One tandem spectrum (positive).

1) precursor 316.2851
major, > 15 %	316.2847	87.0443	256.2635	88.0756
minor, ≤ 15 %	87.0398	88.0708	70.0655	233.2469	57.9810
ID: C18H38NO3+; most likely C18H37NO3 as [M+H]+. No structure assigned. This scan alone may not settle the call. Elutes at 323 s.
Chance of each structure for C18H37NO3 [M+H]+: 2-[dodecyl(2-hydroxyethyl)amino]ethyl acetate, CCCCCCCCCCCCN(CCO)CCOC(C)=O: 0.16 | none of these: 0.84
Annotated peaks: 70.0655 C4H8N+ | 87.0443 C4H7O2+ | 88.0756 C4H10NO+ | 256.2635 C16H34NO+ (C2H4O2 lost) | 316.2847 precursor

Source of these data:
Source given for the study: environmental samples
MS platform: Q Exactive
Study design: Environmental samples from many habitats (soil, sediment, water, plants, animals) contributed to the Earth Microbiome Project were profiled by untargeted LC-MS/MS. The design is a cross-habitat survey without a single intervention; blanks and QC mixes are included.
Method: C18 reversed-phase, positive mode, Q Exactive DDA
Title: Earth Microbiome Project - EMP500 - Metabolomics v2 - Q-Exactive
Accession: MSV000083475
